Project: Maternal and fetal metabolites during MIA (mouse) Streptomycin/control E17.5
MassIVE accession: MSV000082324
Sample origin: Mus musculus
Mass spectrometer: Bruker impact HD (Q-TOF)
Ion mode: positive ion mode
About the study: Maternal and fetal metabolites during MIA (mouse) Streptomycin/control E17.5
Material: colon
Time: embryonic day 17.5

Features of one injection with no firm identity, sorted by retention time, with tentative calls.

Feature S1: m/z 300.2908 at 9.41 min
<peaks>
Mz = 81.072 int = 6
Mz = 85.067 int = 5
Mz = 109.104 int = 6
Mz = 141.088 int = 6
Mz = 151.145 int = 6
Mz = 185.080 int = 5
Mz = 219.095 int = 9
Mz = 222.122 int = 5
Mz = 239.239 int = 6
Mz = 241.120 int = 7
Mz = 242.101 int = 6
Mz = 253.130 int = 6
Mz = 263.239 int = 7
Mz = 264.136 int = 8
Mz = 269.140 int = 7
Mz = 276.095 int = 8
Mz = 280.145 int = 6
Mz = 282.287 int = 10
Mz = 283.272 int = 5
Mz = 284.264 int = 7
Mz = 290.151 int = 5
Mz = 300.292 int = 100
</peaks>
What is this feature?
Best ion formula, uncertain: C18H38NO2+.

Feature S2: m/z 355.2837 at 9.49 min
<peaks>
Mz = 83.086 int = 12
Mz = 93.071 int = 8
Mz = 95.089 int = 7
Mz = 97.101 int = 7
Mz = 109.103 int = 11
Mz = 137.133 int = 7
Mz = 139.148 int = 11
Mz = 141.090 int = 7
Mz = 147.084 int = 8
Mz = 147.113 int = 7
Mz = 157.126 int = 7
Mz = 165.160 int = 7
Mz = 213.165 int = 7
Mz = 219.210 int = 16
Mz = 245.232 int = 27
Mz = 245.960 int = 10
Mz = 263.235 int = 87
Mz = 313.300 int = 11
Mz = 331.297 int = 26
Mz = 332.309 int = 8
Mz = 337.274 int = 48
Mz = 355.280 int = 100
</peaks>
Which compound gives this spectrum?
Mass differences fit H2O to 337.274.

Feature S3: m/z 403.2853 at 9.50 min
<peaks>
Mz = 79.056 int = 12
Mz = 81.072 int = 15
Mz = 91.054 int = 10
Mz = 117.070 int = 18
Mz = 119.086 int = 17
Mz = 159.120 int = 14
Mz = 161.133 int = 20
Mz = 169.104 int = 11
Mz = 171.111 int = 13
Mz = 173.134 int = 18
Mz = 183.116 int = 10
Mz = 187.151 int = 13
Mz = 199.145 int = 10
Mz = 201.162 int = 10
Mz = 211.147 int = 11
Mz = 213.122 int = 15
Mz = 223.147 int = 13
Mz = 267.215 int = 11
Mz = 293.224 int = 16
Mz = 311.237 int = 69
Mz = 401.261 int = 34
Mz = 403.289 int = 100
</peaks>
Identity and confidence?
Best ion formula, uncertain: C25H39O4+.

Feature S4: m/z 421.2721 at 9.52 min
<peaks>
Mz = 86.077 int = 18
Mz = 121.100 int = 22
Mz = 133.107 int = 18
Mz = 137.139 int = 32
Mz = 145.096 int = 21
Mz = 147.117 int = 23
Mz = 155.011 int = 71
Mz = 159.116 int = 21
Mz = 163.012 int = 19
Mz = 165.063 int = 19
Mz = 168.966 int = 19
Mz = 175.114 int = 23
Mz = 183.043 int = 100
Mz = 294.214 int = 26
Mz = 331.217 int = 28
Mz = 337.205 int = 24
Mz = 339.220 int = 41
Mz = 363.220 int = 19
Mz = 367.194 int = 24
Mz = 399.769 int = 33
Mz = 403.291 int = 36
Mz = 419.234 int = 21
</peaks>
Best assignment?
Best ion formula, uncertain: C21H42O6P+. This ion alone may not settle the call.

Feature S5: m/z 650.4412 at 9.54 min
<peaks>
Mz = 125.001 int = 10 ann = C2H6O4P+
Mz = 184.030 int = 2
Mz = 184.075 int = 100 ann = C5H15NO4P+
Mz = 259.165 int = 3
Mz = 341.303 int = 2
Mz = 482.248 int = 2
Mz = 492.743 int = 2
Mz = 559.098 int = 2
Mz = 648.336 int = 2
Mz = 648.536 int = 2
Mz = 650.442 int = 36 ann = C33H65NO9P+ (precursor)
</peaks>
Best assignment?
Likely the lipid PC 25:1;O (C33H64NO9P, [M+H]+). (p = 0.76)

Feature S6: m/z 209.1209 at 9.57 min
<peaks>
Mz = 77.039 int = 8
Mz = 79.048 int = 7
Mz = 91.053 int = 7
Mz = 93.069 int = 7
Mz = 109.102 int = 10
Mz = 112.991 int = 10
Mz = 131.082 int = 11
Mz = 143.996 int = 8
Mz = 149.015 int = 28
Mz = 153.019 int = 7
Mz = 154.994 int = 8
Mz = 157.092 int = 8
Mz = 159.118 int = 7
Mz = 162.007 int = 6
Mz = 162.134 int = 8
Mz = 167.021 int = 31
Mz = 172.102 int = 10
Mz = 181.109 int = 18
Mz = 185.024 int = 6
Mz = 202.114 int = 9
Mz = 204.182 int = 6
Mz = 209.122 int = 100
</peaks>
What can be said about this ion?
No confident match or formula.

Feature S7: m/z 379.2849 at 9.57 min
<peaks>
Mz = 119.087 int = 17 ann = C9H11+
Mz = 121.101 int = 14 ann = C9H13+
Mz = 131.088 int = 15
Mz = 133.103 int = 12 ann = C10H13+
Mz = 143.087 int = 10 ann = C11H11+
Mz = 145.102 int = 16 ann = C11H13+
Mz = 149.094 int = 8
Mz = 161.133 int = 13 ann = C12H17+
Mz = 171.117 int = 12 ann = C13H15+
Mz = 175.112 int = 8 ann = C12H15O+
Mz = 185.136 int = 15
Mz = 189.127 int = 12 ann = C13H17O+
Mz = 189.168 int = 17
Mz = 203.181 int = 17 ann = C15H23+
Mz = 245.226 int = 14 ann = C18H29+
Mz = 269.227 int = 40 ann = C20H29+
Mz = 287.238 int = 92 ann = C20H31O+ loss of C3H8O3
Mz = 288.241 int = 18
Mz = 305.259 int = 8
Mz = 361.272 int = 9
Mz = 377.276 int = 9
Mz = 379.286 int = 100 ann = C23H39O4+ (precursor)
</peaks>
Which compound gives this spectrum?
Likely formula C23H38O4 ([M+H]+, ion C23H39O4+). (p = 0.96)

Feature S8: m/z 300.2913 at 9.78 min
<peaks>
Mz = 144.100 int = 6
Mz = 150.189 int = 5
Mz = 175.042 int = 5
Mz = 218.033 int = 5
Mz = 230.869 int = 8
Mz = 254.286 int = 10 ann = C17H36N+ loss of CH2O2
Mz = 256.295 int = 5
Mz = 258.263 int = 6
Mz = 258.839 int = 6
Mz = 265.836 int = 5
Mz = 272.270 int = 10
Mz = 272.297 int = 60 ann = C17H38NO+ loss of CO
Mz = 273.268 int = 4
Mz = 273.295 int = 5
Mz = 279.078 int = 7
Mz = 281.047 int = 6
Mz = 282.280 int = 16 ann = C18H36NO+ loss of H2O
Mz = 283.291 int = 9
Mz = 287.684 int = 5
Mz = 297.314 int = 4
Mz = 298.342 int = 14
Mz = 300.290 int = 100 ann = C18H38NO2+ (precursor)
</peaks>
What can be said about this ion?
Best ion formula, uncertain: C18H38NO2+. (p = 0.80).
Chance of each structure for C18H37NO2 [M+H]+: 0.08 3-dehydro-sphinganine, CCCCCCCCCCCCCCCC(=O)C(N)CO; 0.92 something else
